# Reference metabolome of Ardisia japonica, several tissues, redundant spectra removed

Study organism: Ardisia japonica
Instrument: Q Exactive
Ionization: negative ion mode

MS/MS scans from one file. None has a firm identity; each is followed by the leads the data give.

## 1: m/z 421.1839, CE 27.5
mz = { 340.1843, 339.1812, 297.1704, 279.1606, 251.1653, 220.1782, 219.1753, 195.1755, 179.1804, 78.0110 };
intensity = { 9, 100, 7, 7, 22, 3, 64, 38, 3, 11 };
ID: No confident match or formula.

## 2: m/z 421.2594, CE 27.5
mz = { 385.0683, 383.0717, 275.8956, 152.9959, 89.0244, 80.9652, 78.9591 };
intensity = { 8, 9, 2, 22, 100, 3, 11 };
ion = ["", "", "", "", "C3H5O3-", "", ""]
ID: C24H37O6-; most likely C24H38O6 as [M-H]-. No structure assigned.

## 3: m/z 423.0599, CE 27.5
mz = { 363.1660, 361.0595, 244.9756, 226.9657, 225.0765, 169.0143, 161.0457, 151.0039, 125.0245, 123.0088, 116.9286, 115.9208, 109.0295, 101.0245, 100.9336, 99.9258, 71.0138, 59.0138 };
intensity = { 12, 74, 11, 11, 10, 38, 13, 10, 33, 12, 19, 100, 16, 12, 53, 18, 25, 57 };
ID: Small ions: 161.0457 C6H9O5-, 125.0245 C6H5O3-, 109.0295 C6H5O2-, 101.0245 C4H5O3-, 71.0138 C3H3O2-, 59.0138 C2H3O2-.

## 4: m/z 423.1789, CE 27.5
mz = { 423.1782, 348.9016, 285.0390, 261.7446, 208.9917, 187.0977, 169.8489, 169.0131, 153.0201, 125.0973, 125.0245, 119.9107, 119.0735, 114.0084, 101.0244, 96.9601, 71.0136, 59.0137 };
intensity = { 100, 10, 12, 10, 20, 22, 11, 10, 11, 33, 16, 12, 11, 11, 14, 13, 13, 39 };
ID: Small ions: 125.0973 C8H13O-, 125.0245 C6H5O3-, 101.0244 C4H5O3-, 71.0136 C3H3O2-, 59.0137 C2H3O2-.

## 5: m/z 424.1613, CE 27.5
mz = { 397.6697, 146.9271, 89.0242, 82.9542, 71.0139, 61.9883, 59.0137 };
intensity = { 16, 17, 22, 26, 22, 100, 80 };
ion = ["", "", "C3H5O3-", "", "C3H3O2-", "", "C2H3O2-"]
ID: Best ion formula, uncertain: C20H26NO9-.

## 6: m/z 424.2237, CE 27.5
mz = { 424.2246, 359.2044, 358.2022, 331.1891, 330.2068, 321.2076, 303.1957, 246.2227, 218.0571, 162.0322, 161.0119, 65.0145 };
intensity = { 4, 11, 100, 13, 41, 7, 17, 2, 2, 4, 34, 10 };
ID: Ranked ion formulas (unconfirmed): C24H30N3O4- (score 0.78, explains 82%). The first would be C24H31N3O4 as [M-H]-. Under C24H30N3O4-: peaks explained: 358.2022 C21H28NO4-, 330.2068 C20H28NO3-, 65.0145 C3HN2-.

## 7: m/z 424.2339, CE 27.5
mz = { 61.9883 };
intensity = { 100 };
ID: Best ion formula, uncertain: C22H34NO7-.

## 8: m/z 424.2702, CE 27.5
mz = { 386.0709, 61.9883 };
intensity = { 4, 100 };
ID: Best ion formula, uncertain: C23H38NO6-.

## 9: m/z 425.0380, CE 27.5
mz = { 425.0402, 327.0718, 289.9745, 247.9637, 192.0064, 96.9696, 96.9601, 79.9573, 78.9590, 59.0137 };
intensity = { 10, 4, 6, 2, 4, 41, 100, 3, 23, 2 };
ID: Likely inorganic or metal-containing ion.

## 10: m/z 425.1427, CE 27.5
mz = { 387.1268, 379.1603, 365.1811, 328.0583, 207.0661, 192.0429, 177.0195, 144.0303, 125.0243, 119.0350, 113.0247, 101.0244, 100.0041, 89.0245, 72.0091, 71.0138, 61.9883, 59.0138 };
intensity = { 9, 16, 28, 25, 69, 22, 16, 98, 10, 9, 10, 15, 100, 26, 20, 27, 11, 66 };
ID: Small ions: 144.0303 C5H6NO4-, 125.0243 C6H5O3-, 119.0350 C4H7O4-, 113.0247 C5H5O3-, 101.0244 C4H5O3-, 100.0041 C3H2NO3-, 89.0245 C3H5O3-, 72.0091 C2H2NO2-, 71.0138 C3H3O2-, 59.0138 C2H3O2-. Often a marker: 89.0245 (lactate); isomers are possible.

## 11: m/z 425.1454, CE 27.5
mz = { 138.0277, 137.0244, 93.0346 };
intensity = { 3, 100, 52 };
ion = ["", "C7H5O3-", "C6H5O-"]
ID: C20H25O10-; most likely C20H26O10 as [M-H]-. No structure assigned.

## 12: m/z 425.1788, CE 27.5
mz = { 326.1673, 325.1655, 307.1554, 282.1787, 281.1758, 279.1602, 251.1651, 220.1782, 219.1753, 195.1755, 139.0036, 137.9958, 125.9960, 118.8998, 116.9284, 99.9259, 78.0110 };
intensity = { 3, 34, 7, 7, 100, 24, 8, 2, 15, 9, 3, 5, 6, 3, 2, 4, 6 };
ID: No confident match or formula.

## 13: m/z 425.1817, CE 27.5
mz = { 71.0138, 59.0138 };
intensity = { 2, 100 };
ion = ["", "C2H3O2-"]
ID: C21H29O9-; most likely C21H30O9 as [M-H]-. No structure assigned.

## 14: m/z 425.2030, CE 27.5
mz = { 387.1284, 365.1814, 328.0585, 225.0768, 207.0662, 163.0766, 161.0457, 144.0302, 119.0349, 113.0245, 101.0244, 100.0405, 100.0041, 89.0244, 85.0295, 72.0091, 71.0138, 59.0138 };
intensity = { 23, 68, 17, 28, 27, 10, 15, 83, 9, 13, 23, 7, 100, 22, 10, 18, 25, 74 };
ion = ["", "C16H29O9- (C2H4O2 lost)", "", "C11H13O5-", "C11H11O4-", "C10H11O2-", "C6H9O5-", "", "C4H7O4-", "C5H5O3-", "C4H5O3-", "", "", "C3H5O3-", "C4H5O2-", "", "C3H3O2-", "C2H3O2-"]
ID: C18H33O11-; most likely C16H30O9 as [M+CH3COO]-. No structure assigned.

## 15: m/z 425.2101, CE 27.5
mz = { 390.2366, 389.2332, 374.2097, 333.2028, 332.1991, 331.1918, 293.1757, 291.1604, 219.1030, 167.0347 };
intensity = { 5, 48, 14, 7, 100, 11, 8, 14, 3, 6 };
ion = ["", "C23H33O5- (HCl lost)", "", "", "C20H28O4-•", "C20H27O4- (C3H7ClO lost)", "C17H25O4-", "C17H23O4-", "", "C8H7O4-"]
ID: C23H34ClO5-; most likely C23H34O5 as [M+Cl]-. No structure assigned.

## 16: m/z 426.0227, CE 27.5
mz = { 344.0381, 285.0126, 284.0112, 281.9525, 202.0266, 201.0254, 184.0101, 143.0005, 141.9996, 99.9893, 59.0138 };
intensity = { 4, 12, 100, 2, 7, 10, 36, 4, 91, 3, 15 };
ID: Small ions: 59.0138 C2H3O2-.

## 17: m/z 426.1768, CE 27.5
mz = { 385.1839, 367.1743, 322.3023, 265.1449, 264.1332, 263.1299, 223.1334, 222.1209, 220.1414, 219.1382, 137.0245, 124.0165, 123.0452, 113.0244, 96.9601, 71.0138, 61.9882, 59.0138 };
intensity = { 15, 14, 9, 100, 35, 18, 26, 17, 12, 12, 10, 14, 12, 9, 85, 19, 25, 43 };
ion = ["", "", "", "C15H21O4-", "", "C15H19O4-", "C13H19O3-", "", "", "C14H19O2-", "C7H5O3-", "C6H4O3-•", "C7H7O2-", "C5H5O3-", "", "C3H3O2-", "", "C2H3O2-"]
ID: Best ion formula, uncertain: C20H28NO9-.

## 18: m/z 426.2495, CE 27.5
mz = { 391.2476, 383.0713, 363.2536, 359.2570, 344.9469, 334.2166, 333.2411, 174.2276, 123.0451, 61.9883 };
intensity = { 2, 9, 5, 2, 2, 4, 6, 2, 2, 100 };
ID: Best ion formula, uncertain: C22H36NO7-.

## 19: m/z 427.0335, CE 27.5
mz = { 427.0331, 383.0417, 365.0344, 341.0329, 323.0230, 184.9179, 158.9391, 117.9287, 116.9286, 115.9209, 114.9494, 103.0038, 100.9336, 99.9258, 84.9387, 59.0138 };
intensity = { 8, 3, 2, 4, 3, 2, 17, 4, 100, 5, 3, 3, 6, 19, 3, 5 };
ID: Likely inorganic or metal-containing ion.

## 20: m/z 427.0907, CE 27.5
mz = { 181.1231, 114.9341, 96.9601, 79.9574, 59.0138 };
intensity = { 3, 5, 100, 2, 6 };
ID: Ranked ion formulas (unconfirmed): C15H23O12S- (score 0.55, explains 84%). Under C15H23O12S-: assigned ions: 96.9601 HO4S-, 59.0138 C2H3O2-.

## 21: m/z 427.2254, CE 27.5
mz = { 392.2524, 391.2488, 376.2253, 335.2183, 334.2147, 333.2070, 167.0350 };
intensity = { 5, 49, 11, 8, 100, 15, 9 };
ion = ["", "C23H35O5- (HCl lost)", "", "", "C20H30O4-•", "C20H29O4- (C3H7ClO lost)", "C8H7O4-"]
ID: Best ion formula, uncertain: C23H36ClO5-.

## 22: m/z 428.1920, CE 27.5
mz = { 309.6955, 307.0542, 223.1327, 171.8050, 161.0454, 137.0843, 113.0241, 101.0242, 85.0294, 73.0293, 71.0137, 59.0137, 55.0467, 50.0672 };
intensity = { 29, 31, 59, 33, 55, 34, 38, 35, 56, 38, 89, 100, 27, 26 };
ion = ["", "", "", "", "C6H9O5-", "C8H11NO-•", "C5H5O3-", "C4H5O3-", "C4H5O2-", "C3H5O2-", "C3H3O2-", "C2H3O2-", "", ""]
ID: Best ion formula, uncertain: C20H30NO9-.

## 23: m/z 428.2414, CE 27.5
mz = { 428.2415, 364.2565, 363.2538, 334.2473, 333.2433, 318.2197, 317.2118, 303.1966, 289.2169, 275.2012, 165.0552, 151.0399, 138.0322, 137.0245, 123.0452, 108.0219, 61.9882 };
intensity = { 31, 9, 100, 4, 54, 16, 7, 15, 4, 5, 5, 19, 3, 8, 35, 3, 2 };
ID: Ranked ion formulas (unconfirmed): C18H39NO8P- (score 0.26, explains 88%). Small ions: 123.0452 C7H7O2-.

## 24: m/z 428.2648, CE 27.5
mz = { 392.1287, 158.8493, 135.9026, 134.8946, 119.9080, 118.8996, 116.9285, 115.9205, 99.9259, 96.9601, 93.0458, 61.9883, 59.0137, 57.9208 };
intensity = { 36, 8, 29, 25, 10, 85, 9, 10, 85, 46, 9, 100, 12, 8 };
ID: Small ions: 93.0458 C5H5N2-, 59.0137 C2H3O2-.

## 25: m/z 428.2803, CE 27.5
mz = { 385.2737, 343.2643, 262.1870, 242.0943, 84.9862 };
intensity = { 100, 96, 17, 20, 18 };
ion = ["C25H37O3- (HNCO lost)", "C23H35O2- (C3H3NO2 lost)", "", "C15H14O3-•", ""]
ID: C26H38NO4-; most likely C26H39NO4 as [M-H]-. No structure assigned.
Candidates for C26H39NO4 [M-H]-, with the chance of each: Myceliothermophin F, CC=C(C)C1C(C)=CC2(C)CC(C)(O)CCC2C1C(=O)C1=CC(O)(CC(C)C)NC1=O: 10%; not listed: 90%
